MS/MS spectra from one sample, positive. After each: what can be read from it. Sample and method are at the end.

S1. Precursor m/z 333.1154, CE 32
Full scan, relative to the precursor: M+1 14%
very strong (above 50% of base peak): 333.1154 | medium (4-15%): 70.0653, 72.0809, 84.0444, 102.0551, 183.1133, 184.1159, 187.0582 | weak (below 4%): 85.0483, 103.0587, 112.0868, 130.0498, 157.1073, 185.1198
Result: Ranked ion formulas (unconfirmed): C10H17N6O7+ 0.30. Precursor loses C6H10O4 to 187.0582. Low-mass fragments fit 130.0498 C5H8NO3+, 112.0868 C5H10N3+, 102.0551 C4H8NO2+, 84.0444 C4H6NO+, 72.0809 C4H10N+, 70.0653 C4H8N+. Often a marker: 84.0444 (glutamate or glutamine fragment), 70.0653 (proline immonium); isomers are possible. RT 157 s.

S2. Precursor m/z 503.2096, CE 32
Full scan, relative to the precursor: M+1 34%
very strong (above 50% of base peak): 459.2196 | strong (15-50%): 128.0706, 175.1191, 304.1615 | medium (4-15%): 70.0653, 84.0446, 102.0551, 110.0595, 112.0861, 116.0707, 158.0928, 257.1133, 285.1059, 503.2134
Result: Best ion formula, uncertain: C19H31N6O10+. RT 149 s.
Peak formulas, by exact mass: 70.0653 = C4H8N+ | 84.0446 = C4H6NO+ | 102.0551 = C4H8NO2+ | 110.0595 = C6H8NO+ | 112.0861 = C5H10N3+ | 116.0707 = C5H10NO2+ | 128.0706 = C6H10NO2+ | 158.0928 = C6H12N3O2+ | 175.1191 = C6H15N4O2+ | 257.1133 = C11H17N2O5+ | 304.1615 = C11H22N5O5+ | 459.2196 = C18H31N6O8+ (loss of CO2) | 503.2134 = C19H31N6O10+ (precursor)

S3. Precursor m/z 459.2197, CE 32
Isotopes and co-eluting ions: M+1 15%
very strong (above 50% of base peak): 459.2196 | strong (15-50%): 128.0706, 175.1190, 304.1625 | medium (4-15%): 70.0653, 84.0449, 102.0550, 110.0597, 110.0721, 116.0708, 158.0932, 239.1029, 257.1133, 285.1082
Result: Ion C18H31N6O8+, likely [M+H]+ of C18H30N6O8; structure open. RT 145 s.
Peak formulas, by exact mass: 70.0653 = C4H8N+ | 84.0449 = C4H6NO+ | 102.0550 = C4H8NO2+ | 110.0597 = C6H8NO+ | 110.0721 = C5H8N3+ | 116.0708 = C5H10NO2+ | 128.0706 = C6H10NO2+ | 158.0932 = C6H12N3O2+ | 175.1190 = C6H15N4O2+ | 239.1029 = C11H15N2O4+ | 257.1133 = C11H17N2O5+ | 285.1082 = C12H17N2O6+ | 304.1625 = C11H22N5O5+ | 459.2196 = C18H31N6O8+ (precursor)

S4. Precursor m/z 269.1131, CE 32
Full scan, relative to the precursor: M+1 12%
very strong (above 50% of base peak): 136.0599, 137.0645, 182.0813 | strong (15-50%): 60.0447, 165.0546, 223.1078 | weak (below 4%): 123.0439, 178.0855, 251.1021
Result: Ion formula C12H17N2O5+; adduct and structure open. Class: Carboxylic acids and derivatives. RT 158 s.
Peak formulas, by exact mass: 60.0447 = C2H6NO+ | 136.0599 = C4H10NO4+ | 165.0546 = C9H9O3+ | 182.0813 = C9H12NO3+ (loss of C3H5NO2) | 223.1078 = C11H15N2O3+ (loss of CH2O2)

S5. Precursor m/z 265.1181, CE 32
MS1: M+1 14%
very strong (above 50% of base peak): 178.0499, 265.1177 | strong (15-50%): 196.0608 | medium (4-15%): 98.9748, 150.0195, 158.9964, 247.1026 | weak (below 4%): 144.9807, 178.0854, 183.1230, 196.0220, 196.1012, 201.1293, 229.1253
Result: Best ion formula, uncertain: C13H17N2O4+. A better scan would help confirm this. RT 143 s.
Peak formulas, by exact mass: 150.0195 = C7H4NO3+ | 178.0499 = C9H8NO3+ (loss of C4H9NO) | 178.0854 = C10H12NO2+ (loss of C3H5NO2) | 196.0608 = C9H10NO4+ (loss of C4H7N) | 265.1177 = C13H17N2O4+ (precursor)

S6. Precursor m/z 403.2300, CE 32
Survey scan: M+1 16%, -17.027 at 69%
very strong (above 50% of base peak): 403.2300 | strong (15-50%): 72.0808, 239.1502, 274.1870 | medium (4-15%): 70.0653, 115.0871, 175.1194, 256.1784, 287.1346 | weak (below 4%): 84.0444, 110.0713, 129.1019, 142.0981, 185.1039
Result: Tentatively Val-Arg-Glu, CC(C)C(N)C(=O)NC(CCCN=C(N)N)C(=O)NC(CCC(=O)O)C(=O)O or a related isomer (C16H30N6O6, [M+H]+). Class: Polypeptides. RT 158 s.
Peak formulas, by exact mass: 70.0653 = C4H8N+ | 72.0808 = C4H10N+ | 84.0444 = C4H6NO+ | 110.0713 = C5H8N3+ | 115.0871 = C5H11N2O+ | 129.1019 = C6H13N2O+ | 142.0981 = C6H12N3O+ | 175.1194 = C6H15N4O2+ | 185.1039 = C7H13N4O2+ | 239.1502 = C11H19N4O2+ | 274.1870 = C11H24N5O3+ | 287.1346 = C11H19N4O5+ | 403.2300 = C16H31N6O6+ (precursor)
Candidates for C16H30N6O6 [M+H]+, with the chance of each: Val-Arg-Glu, CC(C)C(N)C(=O)NC(CCCN=C(N)N)C(=O)NC(CCC(=O)O)C(=O)O 22% | other 78%

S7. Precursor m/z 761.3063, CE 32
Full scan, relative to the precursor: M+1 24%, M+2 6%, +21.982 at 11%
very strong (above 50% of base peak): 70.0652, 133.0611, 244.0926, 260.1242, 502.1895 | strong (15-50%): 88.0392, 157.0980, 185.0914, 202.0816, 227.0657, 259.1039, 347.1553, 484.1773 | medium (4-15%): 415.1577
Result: Ion C28H45N10O15+, likely [M+H]+ of C28H44N10O15; structure open. Class: Polypeptides. RT 147 s.
Peak formulas, by exact mass: 70.0652 = C4H8N+ | 88.0392 = C3H6NO2+ | 133.0611 = C4H9N2O3+ | 157.0980 = C7H13N2O2+ | 185.0914 = C8H13N2O3+ | 202.0816 = C7H12N3O4+ | 227.0657 = C9H11N2O5+ | 244.0926 = C9H14N3O5+ | 259.1039 = C9H15N4O5+ | 260.1242 = C10H18N3O5+
Candidates for C28H44N10O15 [M+H]+, with the chance of each: NC(=O)CCC(NC(=O)C(N)CC(=O)O)C(=O)NCC(=O)NC(CC(N)=O)C(=O)NC(CO)C(=O)N1CCCC1C(=O)NC(CO)C(=O)NCC(=O)O (in silico) 11% | other 89%

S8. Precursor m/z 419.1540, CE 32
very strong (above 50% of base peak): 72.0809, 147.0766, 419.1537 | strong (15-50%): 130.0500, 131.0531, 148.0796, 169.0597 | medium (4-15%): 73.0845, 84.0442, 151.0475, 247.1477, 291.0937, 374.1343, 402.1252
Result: Ion C17H24N4NaO7+, likely [M+Na]+ of C17H24N4O7; structure open. Another ion of the same compound would help confirm this. The spectrum may be mixed. RT 147 s.
Peak formulas, by exact mass: 72.0809 = C4H10N+ | 84.0442 = C4H6NO+ | 130.0500 = C5H8NO3+ | 147.0766 = C5H11N2O3+ | 151.0475 = C5H8N2NaO2+ | 291.0937 = C9H15N4O7+ | 419.1537 = C17H24N4NaO7+ (precursor)

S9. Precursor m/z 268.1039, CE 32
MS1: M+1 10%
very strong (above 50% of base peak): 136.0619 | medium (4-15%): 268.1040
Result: Best ion formula, uncertain: C10H14N5O4+. A better scan would help confirm this. RT 157 s.
Peak formulas, by exact mass: 136.0619 = C5H6N5+ | 268.1040 = C10H14N5O4+ (precursor)
Candidates for C10H13N5O4 [M+H]+, with the chance of each: 2-(hydroxymethyl)-5-(2-imino-1H-purin-9-yl)oxolane-3,4-diol, N=c1nc2c(c[nH]1)ncn2C1OC(CO)C(O)C1O 10% | Adenosine, Nc1ncnc2c1ncn2C1OC(CO)C(O)C1O 5% | 2-(6-aminopurin-9-yl)-5-methoxyoxolane-3,4-diol, COC1OC(n2cnc3c(N)ncnc32)C(O)C1O 4% | other 81%

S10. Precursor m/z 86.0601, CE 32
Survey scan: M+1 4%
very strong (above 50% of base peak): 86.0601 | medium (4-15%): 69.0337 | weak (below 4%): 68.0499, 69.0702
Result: Ion C4H8NO+, likely [M+H]+ of C4H7NO; structure open. RT 152 s.
Peak formulas, by exact mass: 68.0499 = C4H6N+ (loss of H2O) | 69.0337 = C4H5O+ (loss of NH3) | 86.0601 = C4H8NO+ (precursor)
Candidates, with the chance of each: 2-Pyrrolidinone, OC1=NCCC1 as [M+H]+ 27% | gamma-Aminobutyric acid, NCCCC(=O)O as [M+H-H2O]+ 3% | other 70%

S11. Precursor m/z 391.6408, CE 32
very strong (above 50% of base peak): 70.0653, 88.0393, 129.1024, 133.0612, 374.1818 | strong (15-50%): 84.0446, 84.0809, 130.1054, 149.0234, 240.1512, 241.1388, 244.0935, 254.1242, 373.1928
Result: Low-mass fragments fit 129.1024 C6H13N2O+, 88.0393 C3H6NO2+, 84.0809 C5H10N+, 84.0446 C4H6NO+, 70.0653 C4H8N+. Often a marker: 84.0809 (lysine or pipecolate immonium), 84.0446 (glutamate or glutamine fragment), 70.0653 (proline immonium); isomers are possible. The spectrum may be mixed. RT 147 s.

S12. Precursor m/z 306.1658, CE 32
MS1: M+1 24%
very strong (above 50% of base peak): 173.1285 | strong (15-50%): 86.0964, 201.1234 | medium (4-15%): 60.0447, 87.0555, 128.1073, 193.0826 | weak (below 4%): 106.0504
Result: Ion C12H24N3O6+, likely [M+H]+ of C12H23N3O6; structure open. Class: Polypeptides. RT 149 s.
Peak formulas, by exact mass: 60.0447 = C2H6NO+ | 86.0964 = C5H12N+ | 87.0555 = C3H7N2O+ | 128.1073 = C7H14NO+ | 173.1285 = C8H17N2O2+ | 193.0826 = C6H13N2O5+ | 201.1234 = C9H17N2O3+
Candidates for C12H23N3O6 [M+H]+, with the chance of each: Ser-Leu-Ser, CC(C)CC(NC(=O)C(N)CO)C(=O)NC(CO)C(=O)O 16% | Ser-Ile-Ser, CCC(C)C(NC(=O)C(N)CO)C(=O)NC(CO)C(=O)O 4% | other 80%

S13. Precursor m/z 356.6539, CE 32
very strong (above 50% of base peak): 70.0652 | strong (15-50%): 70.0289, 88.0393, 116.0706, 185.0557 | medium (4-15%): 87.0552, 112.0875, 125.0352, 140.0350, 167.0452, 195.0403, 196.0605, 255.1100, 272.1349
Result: Low-mass fragments fit 116.0706 C5H10NO2+, 88.0393 C3H6NO2+, 87.0552 C3H7N2O+, 70.0652 C4H8N+, 70.0289 C3H4NO+. Often a marker: 70.0652 (proline immonium); isomers are possible. The spectrum may be mixed. RT 141 s.

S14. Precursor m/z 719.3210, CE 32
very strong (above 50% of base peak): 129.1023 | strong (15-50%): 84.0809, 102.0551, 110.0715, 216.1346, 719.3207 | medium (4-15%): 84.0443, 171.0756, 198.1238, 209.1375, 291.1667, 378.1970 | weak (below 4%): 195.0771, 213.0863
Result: Best ion formula, uncertain: C28H47N8O14+. The spectrum may be mixed. RT 150 s.
Peak formulas, by exact mass: 84.0443 = C4H6NO+ | 84.0809 = C5H10N+ | 102.0551 = C4H8NO2+ | 110.0715 = C5H8N3+ | 129.1023 = C6H13N2O+ | 198.1238 = C9H16N3O2+ | 216.1346 = C9H18N3O3+ | 291.1667 = C11H23N4O5+ | 719.3207 = C28H47N8O14+ (precursor)

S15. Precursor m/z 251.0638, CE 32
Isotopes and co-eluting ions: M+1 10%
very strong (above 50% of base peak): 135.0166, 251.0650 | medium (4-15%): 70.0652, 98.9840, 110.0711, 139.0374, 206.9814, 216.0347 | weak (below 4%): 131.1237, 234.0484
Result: Likely deoxyuridine, O=c1ccn(C2CC(O)C(CO)O2)c(=O)[nH]1 or a close isomer (C9H12N2O5, [M+Na]+). RT 148 s.
Peak formulas, by exact mass: 70.0652 = C4H8N+ | 135.0166 = C4H4N2NaO2+ | 139.0374 = C5H8NaO3+ | 251.0650 = C9H12N2NaO5+ (precursor)
Candidates for C9H12N2O5 [M+Na]+, with the chance of each: deoxyuridine, O=c1ccn(C2CC(O)C(CO)O2)c(=O)[nH]1 31% | other 69%

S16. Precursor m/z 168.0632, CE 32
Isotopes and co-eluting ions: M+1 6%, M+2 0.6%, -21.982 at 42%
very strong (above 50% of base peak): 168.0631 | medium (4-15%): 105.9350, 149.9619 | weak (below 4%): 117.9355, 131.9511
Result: Likely inorganic or metal-containing ion. A better scan would help confirm this. RT 155 s.

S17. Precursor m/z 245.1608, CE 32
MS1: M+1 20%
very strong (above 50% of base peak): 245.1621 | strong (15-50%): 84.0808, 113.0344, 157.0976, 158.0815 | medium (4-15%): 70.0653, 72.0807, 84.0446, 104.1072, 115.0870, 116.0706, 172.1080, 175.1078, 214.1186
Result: Ion C10H21N4O3+, likely [M+H]+ of C10H20N4O3; structure open. Class: Carboxylic acids and derivatives. A better scan would help confirm this. RT 147 s.
Peak formulas, by exact mass: 70.0653 = C4H8N+ | 72.0807 = C4H10N+ | 84.0446 = C4H6NO+ | 84.0808 = C5H10N+ | 104.1072 = C5H14NO+ | 113.0344 = C4H5N2O2+ | 115.0870 = C5H11N2O+ | 116.0706 = C5H10NO2+ | 157.0976 = C7H13N2O2+ (loss of C3H8N2O) | 158.0815 = C7H12NO3+ (loss of C3H9N3) | 172.1080 = C7H14N3O2+ (loss of C3H7NO) | 175.1078 = C7H15N2O3+ (loss of C3H6N2) | 214.1186 = C9H16N3O3+ (loss of CH5N) | 245.1621 = C10H21N4O3+ (precursor)
Candidates for C10H20N4O3 [M+H]+, with the chance of each: CN=C(NC)NCCCC(NC(C)=O)C(=O)O (in silico) 20% | other 80%

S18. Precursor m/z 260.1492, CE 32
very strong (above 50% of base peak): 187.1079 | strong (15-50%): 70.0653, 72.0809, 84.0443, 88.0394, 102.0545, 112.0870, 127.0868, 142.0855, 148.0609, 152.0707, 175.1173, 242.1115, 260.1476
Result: Ion formula C12H22NO5+; adduct and structure open. A better scan would help confirm this. The spectrum may be mixed. RT 157 s.

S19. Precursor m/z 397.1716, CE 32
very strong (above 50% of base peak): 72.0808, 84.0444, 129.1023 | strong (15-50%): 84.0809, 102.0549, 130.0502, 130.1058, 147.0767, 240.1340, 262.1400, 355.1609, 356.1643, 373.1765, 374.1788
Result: Tentatively Ser-Tyr-Gln, NC(=O)CCC(NC(=O)C(Cc1ccc(O)cc1)NC(=O)C(N)CO)C(=O)O or a related isomer (C17H24N4O7, [M+H]+). The spectrum may be mixed. RT 145 s.
Peak formulas, by exact mass: 72.0808 = C4H10N+ | 84.0444 = C4H6NO+ | 84.0809 = C5H10N+ | 102.0549 = C4H8NO2+ | 129.1023 = C6H13N2O+ | 130.0502 = C5H8NO3+ | 147.0767 = C5H11N2O3+ | 240.1340 = C11H18N3O3+ | 262.1400 = C10H20N3O5+ | 355.1609 = C15H23N4O6+ (loss of C2H2O)

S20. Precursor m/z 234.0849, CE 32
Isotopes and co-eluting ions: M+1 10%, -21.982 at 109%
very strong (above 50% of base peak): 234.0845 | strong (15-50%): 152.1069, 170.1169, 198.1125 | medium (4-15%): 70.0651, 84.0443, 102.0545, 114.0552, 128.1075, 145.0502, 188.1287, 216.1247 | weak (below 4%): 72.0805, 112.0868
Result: Ion formula C9H13N3NaO3+; adduct and structure open. Another ion of the same compound would help confirm this. RT 159 s.

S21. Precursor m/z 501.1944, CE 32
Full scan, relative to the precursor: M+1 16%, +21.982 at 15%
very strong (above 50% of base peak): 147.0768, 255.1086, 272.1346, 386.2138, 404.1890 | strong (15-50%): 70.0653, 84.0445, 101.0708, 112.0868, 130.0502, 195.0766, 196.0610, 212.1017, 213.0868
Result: Low-mass fragments fit 147.0768 C5H11N2O3+, 130.0502 C5H8NO3+, 112.0868 C5H10N3+, 101.0708 C4H9N2O+, 84.0445 C4H6NO+, 70.0653 C4H8N+. Often a marker: 84.0445 (glutamate or glutamine fragment), 70.0653 (proline immonium); isomers are possible. RT 141 s.

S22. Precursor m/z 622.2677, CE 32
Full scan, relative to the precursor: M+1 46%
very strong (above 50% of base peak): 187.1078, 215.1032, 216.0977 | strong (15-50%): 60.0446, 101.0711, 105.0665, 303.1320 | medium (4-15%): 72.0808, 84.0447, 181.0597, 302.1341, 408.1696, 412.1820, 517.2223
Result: Low-mass fragments fit 105.0665 C3H9N2O2+, 101.0711 C4H9N2O+, 84.0447 C4H6NO+, 72.0808 C4H10N+, 60.0446 C2H6NO+. RT 142 s.

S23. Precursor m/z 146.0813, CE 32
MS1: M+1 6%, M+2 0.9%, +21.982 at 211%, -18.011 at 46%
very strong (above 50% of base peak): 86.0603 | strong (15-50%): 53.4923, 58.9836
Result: [M+H]+ of C6H11NO3; best candidate, uncertain: 4-acetamidobutanoate, CC(=O)NCCCC(=O)O. A better scan would help confirm this. RT 157 s.
Peak formulas, by exact mass: 86.0603 = C4H8NO+ (loss of C2H4O2)
Candidates for C6H11NO3 [M+H]+, with the chance of each: 4-acetamidobutanoate, CC(=O)NCCCC(=O)O 57% | other 43%

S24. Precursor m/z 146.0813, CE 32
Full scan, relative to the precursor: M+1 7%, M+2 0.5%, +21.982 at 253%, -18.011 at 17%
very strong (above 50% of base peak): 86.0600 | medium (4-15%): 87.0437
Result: Likely 4-acetamidobutanoate, CC(=O)NCCCC(=O)O (C6H11NO3, [M+H]+). RT 152 s.
Peak formulas, by exact mass: 86.0600 = C4H8NO+ (piece *CCNC(C)=O) | 87.0437 = C4H7O2+ (piece *CCCC(=O)O)
Candidates for C6H11NO3 [M+H]+, with the chance of each: 4-acetamidobutanoate, CC(=O)NCCCC(=O)O 76% | other 24%

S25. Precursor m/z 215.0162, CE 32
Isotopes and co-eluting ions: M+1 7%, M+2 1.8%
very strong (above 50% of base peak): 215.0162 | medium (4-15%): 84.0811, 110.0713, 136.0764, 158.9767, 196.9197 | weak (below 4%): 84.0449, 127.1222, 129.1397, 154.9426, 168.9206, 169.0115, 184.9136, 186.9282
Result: Likely inorganic or metal-containing ion. A better scan would help confirm this. RT 151 s.

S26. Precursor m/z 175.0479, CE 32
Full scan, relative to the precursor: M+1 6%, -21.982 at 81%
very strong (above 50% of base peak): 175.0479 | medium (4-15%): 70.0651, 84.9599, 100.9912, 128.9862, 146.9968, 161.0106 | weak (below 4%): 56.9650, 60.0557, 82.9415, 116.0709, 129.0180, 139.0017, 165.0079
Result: Ion formula C7H8N2NaO2+; adduct and structure open. Another ion of the same compound would help confirm this. RT 155 s.

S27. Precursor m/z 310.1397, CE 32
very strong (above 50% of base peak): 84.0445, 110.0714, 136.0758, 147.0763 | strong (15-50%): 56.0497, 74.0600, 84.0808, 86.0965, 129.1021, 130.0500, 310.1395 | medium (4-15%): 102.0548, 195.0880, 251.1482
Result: Tentatively tyrosylglutamine, NC(=O)CCC(NC(=O)C(N)Cc1ccc(O)cc1)C(=O)O or a related isomer (C14H19N3O5, [M+H]+). Class: Carboxylic acids and derivatives. The spectrum may be mixed. RT 147 s.
Peak formulas, by exact mass: 56.0497 = C3H6N+ | 74.0600 = C3H8NO+ | 84.0445 = C4H6NO+ | 84.0808 = C5H10N+ | 86.0965 = C5H12N+ | 102.0548 = C4H8NO2+ | 110.0714 = C5H8N3+ | 129.1021 = C6H13N2O+ | 130.0500 = C5H8NO3+ | 136.0758 = C8H10NO+ | 147.0763 = C5H11N2O3+ | 310.1395 = C14H20N3O5+ (precursor)
Candidates for C14H19N3O5 [M+H]+, with the chance of each: tyrosylglutamine, NC(=O)CCC(NC(=O)C(N)Cc1ccc(O)cc1)C(=O)O 59% | other 41%

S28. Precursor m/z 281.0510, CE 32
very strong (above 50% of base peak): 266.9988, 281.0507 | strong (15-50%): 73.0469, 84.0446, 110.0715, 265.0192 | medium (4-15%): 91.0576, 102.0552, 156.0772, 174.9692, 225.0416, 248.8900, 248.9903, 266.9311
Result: Likely siloxane background ion. The spectrum may be mixed. RT 151 s.

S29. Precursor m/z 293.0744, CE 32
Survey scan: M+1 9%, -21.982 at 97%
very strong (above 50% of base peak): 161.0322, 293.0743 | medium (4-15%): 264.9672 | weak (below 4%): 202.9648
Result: Ion C11H14N2NaO6+, likely [M+Na]+ of C11H14N2O6; structure open. RT 153 s.
Peak formulas, by exact mass: 161.0322 = C6H6N2NaO2+ | 293.0743 = C11H14N2NaO6+ (precursor)

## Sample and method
Organism: Homo sapiens
Acquired on: Thermo Q Exactive HF-X Orbitrap
Run details: clinical group: normal semen quality; material: seminal plasma; birth outcome: Not-live birth; chromatography: Reversed phase; Acquity UPLC HSS T3 C18 (100 x 2.1mm, 1.8um)
Title: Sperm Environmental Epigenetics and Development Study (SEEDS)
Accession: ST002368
